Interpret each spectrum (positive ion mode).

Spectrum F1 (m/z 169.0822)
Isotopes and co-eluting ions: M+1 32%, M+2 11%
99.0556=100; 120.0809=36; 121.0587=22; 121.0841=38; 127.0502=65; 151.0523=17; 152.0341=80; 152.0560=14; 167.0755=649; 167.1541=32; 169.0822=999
Unknown. Eluted at 278 s. Energy setting: 30.

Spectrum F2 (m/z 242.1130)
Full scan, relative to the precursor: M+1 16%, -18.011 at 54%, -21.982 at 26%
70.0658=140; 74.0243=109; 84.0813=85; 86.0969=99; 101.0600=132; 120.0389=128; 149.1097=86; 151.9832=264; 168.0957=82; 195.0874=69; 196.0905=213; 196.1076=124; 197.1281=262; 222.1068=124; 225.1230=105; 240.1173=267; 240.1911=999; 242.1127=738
Losses from the precursor: HF to 222.1068, CH2O2 to 196.1076. Fragments with one fitting formula: 101.0600 C5H9O2+, 86.0969 C5H12N+, 84.0813 C5H10N+, 74.0243 C2H4NO2+, 70.0658 C4H8N+. Eluted at 279 s. Energy setting: 30.

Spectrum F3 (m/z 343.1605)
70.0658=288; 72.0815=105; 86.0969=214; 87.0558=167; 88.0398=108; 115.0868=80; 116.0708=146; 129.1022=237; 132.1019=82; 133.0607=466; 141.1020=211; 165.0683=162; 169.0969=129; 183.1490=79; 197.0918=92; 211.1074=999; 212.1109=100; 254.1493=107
Ion C14H23N4O6+, likely [M+H]+ of C14H22N4O6; structure open. The spectrum may be mixed. Eluted at 279 s. Energy setting: 30.
Peaks:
254.1493 = C12H20N3O3+ (C2H3NO3 lost)
211.1074 = C10H15N2O3+ (C4H8N2O3 lost)
197.0918 = C9H13N2O3+ (C5H10N2O3 lost)
183.1490 = C10H19N2O+ (C4H4N2O5 lost)
169.0969 = C8H13N2O2+ (C6H10N2O4 lost)
141.1020 = C7H13N2O+
133.0607 = C4H9N2O3+
132.1019 = C6H14NO2+
129.1022 = C6H13N2O+
116.0708 = C5H10NO2+
115.0868 = C5H11N2O+
88.0398 = C3H6NO2+
87.0558 = C3H7N2O+
86.0969 = C5H12N+
72.0815 = C4H10N+
70.0658 = C4H8N+

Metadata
Source: Mus musculus gut microbiota
Instrument: Thermo Q Exactive Orbitrap
This injection: time: 24 h; dose: 4 g/L; method: HILIC positive mode; treatment: 13C-inulin; material: culture medium of fecal microbiota; matrix: Media
Study: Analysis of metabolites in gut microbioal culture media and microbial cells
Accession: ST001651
